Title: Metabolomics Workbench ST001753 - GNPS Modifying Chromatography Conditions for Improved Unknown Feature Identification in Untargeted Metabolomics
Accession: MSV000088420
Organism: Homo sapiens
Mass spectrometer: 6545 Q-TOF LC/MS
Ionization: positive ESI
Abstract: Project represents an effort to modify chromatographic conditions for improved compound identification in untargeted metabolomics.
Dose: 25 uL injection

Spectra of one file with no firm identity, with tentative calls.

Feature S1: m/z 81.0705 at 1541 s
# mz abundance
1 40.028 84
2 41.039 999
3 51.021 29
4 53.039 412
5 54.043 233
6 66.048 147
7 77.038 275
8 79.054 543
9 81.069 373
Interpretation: Tentative composition C6H9+. Estimated probability 0.73.
Peak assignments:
  41.039: C3H5+
  53.039: C4H5+
  81.069: C6H9+ precursor

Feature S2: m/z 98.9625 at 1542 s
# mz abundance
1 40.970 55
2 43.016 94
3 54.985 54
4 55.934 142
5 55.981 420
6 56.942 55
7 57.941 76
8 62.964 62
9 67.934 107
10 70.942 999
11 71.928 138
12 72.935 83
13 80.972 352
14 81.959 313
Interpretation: Likely inorganic or metal-containing ion. Estimated probability 0.80.

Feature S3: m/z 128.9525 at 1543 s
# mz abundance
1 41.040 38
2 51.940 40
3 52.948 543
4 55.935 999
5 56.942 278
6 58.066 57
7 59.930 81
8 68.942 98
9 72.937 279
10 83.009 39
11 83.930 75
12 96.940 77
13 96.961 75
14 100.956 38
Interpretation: Likely inorganic or metal-containing ion. Estimated probability 0.80.

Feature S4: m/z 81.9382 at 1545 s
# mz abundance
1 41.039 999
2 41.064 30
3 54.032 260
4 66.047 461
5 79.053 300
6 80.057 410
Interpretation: No confident formula. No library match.

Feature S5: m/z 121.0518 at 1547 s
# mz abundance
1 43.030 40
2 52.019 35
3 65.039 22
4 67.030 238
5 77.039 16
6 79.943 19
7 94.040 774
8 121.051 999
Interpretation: Likely Purine, c1ncc2nc[nH]c2n1 (C5H4N4, [M+H]+). Estimated probability 0.86.
Peak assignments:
  52.019: C3H2N+
  67.030: C3H3N2+
  94.040: C4H4N3+
  121.051: C5H5N4+ precursor
Ranked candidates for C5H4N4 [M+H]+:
  Purine, c1ncc2nc[nH]c2n1 86%
  other 14%

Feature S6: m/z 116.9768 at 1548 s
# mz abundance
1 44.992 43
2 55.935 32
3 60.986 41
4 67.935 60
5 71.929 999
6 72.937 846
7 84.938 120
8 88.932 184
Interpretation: Likely inorganic or metal-containing ion. Estimated probability 0.80.

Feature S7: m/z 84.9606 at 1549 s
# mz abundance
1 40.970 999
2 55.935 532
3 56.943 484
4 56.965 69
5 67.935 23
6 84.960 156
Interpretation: Likely inorganic or metal-containing ion. Estimated probability 0.80.

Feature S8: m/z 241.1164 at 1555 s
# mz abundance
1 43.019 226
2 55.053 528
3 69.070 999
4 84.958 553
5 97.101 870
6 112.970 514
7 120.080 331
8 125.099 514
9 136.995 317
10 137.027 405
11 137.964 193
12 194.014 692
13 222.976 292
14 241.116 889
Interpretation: Low-mass fragments fit 97.101 C7H13+, 69.070 C5H9+, 55.053 C4H7+, 43.019 C2H3O+. No confident formula. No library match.
